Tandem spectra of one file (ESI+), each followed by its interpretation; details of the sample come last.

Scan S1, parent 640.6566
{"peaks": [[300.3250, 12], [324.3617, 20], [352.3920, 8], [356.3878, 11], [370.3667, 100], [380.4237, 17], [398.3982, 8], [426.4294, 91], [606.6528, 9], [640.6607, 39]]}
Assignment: Tentative composition C41H86NO3+. Elutes at 66.0 min.

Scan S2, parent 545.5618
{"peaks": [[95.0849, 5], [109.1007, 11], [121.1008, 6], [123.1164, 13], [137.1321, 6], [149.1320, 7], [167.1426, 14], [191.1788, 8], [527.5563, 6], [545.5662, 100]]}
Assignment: By mass alone: 167.1426 C11H19O+, 149.1320 C11H17+, 123.1164 C9H15+, 121.1008 C9H13+, 109.1007 C8H13+. Formula candidates: C38H73O+ (95% of fragment height). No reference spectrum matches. Elutes at 65.4 min.

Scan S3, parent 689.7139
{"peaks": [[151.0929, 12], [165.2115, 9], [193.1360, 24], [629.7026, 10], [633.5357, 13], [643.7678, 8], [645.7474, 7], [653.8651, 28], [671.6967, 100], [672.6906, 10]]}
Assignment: Likely inorganic or metal-containing ion. Elutes at 66.2 min.

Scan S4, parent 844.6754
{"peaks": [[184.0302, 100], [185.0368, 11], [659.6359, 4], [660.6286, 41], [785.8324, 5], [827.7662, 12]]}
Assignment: Probably PC 40:1, C48H94NO8P, as [M+H]+. A better scan would help confirm this. Elutes at 64.5 min.

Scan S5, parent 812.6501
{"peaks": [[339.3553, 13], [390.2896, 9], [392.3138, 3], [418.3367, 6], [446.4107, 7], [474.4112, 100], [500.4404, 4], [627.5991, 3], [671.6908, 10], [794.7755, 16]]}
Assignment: The ion is C47H91NO7P+. A better scan would help confirm this. Elutes at 65.7 min.

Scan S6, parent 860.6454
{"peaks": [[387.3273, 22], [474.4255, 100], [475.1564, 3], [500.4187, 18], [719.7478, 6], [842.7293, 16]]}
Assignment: The ion is C51H91NO7P+. A better scan would help confirm this. Elutes at 64.4 min.

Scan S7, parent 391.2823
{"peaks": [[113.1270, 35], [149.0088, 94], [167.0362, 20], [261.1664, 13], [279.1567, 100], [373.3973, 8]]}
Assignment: [M+H]+ of C24H38O4; a weak lead is Dioctyl Phthalate, CCCCCCCCOC(=O)c1ccccc1C(=O)OCCCCCCCC or something close to it. Much of the strong signal is not assigned to this ion. Elutes at 64.9 min.

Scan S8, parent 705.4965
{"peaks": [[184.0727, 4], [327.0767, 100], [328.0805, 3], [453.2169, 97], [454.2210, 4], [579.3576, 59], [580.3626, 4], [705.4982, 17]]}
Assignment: Tentative composition C45H70O4P+. Elutes at 65.8 min.
Candidates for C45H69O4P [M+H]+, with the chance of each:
tris(2-nonylphenyl) phosphate, CCCCCCCCCc1ccccc1OP(=O)(Oc1ccccc1CCCCCCCCC)Oc1ccccc1CCCCCCCCC, p=0.09
tris[2-(7-methyloctyl)phenyl] phosphate, CC(C)CCCCCCc1ccccc1OP(=O)(Oc1ccccc1CCCCCCC(C)C)Oc1ccccc1CCCCCCC(C)C, p=0.07
tris(4-nonylphenyl) phosphate, CCCCCCCCCc1ccc(OP(=O)(Oc2ccc(CCCCCCCCC)cc2)Oc2ccc(CCCCCCCCC)cc2)cc1, p=0.07
CCCCCCC(C)(C)c1ccc(OP(=O)(Oc2ccc(C(C)(C)CCCCCC)cc2)Oc2ccc(C(C)(C)CCCCCC)cc2)cc1 (in silico), p=0.04
none of these, p=0.73

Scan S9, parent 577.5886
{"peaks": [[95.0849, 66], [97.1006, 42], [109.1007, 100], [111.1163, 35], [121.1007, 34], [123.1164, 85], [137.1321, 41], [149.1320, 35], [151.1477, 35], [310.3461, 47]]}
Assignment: Ion C39H77O2+, likely [M+H]+ of C39H76O2; structure open. Elutes at 65.0 min.

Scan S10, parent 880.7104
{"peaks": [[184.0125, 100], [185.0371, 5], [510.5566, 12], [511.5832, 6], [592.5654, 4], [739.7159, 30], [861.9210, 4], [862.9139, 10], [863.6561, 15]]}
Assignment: Tentative composition C52H99NO7P+. Elutes at 65.7 min.

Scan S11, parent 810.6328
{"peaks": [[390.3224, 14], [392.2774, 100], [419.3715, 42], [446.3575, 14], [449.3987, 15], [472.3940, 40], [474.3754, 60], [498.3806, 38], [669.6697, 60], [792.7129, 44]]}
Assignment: Tentative composition C47H89NO7P+. Elutes at 64.5 min.

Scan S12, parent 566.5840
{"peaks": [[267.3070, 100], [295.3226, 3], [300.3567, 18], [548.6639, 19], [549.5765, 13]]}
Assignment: Tentative composition C37H76NO2+. A better scan would help confirm this. Elutes at 64.6 min.

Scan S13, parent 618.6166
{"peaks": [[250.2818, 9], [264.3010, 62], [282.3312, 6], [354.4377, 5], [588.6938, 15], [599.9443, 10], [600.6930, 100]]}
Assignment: Tentative composition C41H80NO2+. A better scan would help confirm this. Much of the strong signal is not assigned to this ion. Elutes at 65.8 min.

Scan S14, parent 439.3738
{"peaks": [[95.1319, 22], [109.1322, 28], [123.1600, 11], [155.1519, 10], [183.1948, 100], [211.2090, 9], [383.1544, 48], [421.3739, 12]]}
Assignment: Tentative composition C27H51O4+. A better scan would help confirm this. Elutes at 65.3 min.

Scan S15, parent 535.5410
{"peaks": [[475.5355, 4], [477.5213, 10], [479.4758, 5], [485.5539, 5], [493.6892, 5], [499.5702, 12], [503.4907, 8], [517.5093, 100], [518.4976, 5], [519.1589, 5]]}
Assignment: Tentative composition C36H71O2+. A better scan would help confirm this. Elutes at 63.9 min.

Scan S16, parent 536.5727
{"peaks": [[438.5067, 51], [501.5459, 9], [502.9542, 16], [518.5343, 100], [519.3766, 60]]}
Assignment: The ion is C36H74NO+. A better scan would help confirm this. Elutes at 65.8 min.

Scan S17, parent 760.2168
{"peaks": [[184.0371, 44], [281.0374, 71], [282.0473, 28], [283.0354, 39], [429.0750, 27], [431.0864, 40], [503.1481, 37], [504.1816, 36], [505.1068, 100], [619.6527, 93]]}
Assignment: Likely siloxane background ion. A better scan would help confirm this. Elutes at 64.3 min.

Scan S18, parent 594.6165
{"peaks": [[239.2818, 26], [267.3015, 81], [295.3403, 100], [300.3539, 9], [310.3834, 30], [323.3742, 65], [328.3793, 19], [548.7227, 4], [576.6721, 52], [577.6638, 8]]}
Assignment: Tentative composition C39H80NO2+. A better scan would help confirm this. Elutes at 64.6 min.

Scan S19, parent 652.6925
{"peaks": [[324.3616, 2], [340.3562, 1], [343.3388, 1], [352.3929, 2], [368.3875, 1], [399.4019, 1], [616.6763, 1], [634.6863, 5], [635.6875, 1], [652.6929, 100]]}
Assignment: Formula candidates: C43H90NO2+ (64% of fragment height). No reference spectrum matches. Elutes at 66.0 min.

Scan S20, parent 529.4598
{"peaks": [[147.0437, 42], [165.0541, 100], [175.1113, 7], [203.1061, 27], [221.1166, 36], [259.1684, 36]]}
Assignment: [M+H]+ of C35H60O3; a weak lead is CCCCCCCCCCCCCCCCCCOC(=O)C=Cc1cc(C(C)(C)C)c(O)c(C(C)(C)C)c1 or something close to it. Likely class: Fatty Acyls. Elutes at 64.1 min.
Candidates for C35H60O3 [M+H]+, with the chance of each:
CCCCCCCCCCCCCCCCCCOC(=O)C=Cc1cc(C(C)(C)C)c(O)c(C(C)(C)C)c1, p=0.70
none of these, p=0.30

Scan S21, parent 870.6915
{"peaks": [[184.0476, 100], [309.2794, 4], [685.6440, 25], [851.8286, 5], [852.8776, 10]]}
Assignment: Tentative composition C50H97NO8P+. A better scan would help confirm this. Much of the strong signal is not assigned to this ion. Elutes at 64.9 min.

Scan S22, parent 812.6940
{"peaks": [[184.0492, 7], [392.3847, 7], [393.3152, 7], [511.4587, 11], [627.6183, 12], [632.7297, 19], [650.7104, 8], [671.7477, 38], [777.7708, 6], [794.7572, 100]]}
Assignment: Tentative composition C48H94NO8+. A better scan would help confirm this. Much of the strong signal is not assigned to this ion. Elutes at 64.5 min.

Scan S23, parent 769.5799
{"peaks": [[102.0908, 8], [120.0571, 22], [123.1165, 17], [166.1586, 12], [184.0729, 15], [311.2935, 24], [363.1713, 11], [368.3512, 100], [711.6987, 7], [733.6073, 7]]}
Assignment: By mass alone: 166.1586 C11H20N+, 123.1165 C9H15+, 102.0908 C5H12NO+. No confident formula. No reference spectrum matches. Elutes at 64.7 min.

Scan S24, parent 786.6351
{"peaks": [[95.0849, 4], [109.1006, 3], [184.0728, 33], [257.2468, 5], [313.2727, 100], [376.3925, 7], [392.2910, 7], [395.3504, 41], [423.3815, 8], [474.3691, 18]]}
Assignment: Tentatively the lipid PE O-40:2 (C45H88NO7P, [M+H]+). Elutes at 65.6 min.

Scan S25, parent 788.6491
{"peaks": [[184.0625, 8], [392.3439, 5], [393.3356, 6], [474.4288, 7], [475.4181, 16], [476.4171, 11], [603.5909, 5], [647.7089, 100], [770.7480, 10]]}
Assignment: The ion is C45H91NO7P+. A better scan would help confirm this. Much of the strong signal is not assigned to this ion. Elutes at 65.9 min.

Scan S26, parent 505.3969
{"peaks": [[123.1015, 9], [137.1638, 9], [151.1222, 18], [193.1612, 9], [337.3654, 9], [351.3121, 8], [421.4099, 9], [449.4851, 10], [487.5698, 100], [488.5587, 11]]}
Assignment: Likely siloxane background ion. A better scan would help confirm this. Elutes at 64.4 min.

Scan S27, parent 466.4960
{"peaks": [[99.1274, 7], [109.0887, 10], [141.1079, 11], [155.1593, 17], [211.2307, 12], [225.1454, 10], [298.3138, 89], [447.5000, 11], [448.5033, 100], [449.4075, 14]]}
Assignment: Tentative composition C31H64NO+. A better scan would help confirm this. Elutes at 63.7 min.

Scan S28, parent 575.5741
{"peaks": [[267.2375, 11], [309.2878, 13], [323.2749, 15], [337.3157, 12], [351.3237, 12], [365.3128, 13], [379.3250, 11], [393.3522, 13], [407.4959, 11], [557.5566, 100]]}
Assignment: Tentative composition C39H75O2+. This ion alone may not settle the call. Elutes at 64.8 min.

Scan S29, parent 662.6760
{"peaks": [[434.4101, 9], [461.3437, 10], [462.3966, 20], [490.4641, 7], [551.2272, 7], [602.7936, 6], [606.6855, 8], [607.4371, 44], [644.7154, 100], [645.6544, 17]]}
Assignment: Tentative composition C44H88NO2+. Elutes at 65.4 min.

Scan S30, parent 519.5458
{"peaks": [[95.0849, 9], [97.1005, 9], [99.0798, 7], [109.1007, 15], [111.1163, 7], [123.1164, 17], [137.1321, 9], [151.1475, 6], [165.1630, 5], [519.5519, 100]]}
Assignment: By mass alone: 137.1321 C10H17+, 123.1164 C9H15+, 109.1007 C8H13+, 97.1005 C7H13+, 95.0849 C7H11+. Formula candidates: C36H71O+ (87% of fragment height). Top candidate: [M+H]+ of C36H70O. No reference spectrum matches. Elutes at 63.7 min.

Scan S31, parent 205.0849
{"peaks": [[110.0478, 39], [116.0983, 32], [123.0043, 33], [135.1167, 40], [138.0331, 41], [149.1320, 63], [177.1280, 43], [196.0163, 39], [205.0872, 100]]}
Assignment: Tentative composition C12H13O3+. A better scan would help confirm this. Elutes at 65.6 min.

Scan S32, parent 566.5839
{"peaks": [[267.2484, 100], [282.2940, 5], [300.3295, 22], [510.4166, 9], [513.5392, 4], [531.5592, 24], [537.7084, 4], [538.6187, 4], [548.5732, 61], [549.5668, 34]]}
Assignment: Mass differences fit H2O to 548.5732. The ion is C37H76NO2+. A better scan would help confirm this. Elutes at 65.6 min.

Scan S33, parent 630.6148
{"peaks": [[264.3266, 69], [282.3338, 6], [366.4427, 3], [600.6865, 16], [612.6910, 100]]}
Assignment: The ion is C42H80NO2+. A better scan would help confirm this. Much of the strong signal is not assigned to this ion. Elutes at 64.7 min.

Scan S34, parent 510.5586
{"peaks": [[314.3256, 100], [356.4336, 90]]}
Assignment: The ion is C34H72NO+. A better scan would help confirm this. Elutes at 65.7 min.

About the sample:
Species: Homo sapiens
Mass spectrometer: LTQ Orbitrap Velos
Preparation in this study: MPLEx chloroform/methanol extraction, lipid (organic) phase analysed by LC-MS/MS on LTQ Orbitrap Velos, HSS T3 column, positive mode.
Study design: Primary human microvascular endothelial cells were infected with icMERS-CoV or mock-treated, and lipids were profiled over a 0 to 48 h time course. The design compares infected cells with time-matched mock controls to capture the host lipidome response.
Extract: MPLEx chloroform phase (lipids)
Method: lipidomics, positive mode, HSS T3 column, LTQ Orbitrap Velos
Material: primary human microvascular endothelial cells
Time: 48 h
Treatment: mock infection
Study: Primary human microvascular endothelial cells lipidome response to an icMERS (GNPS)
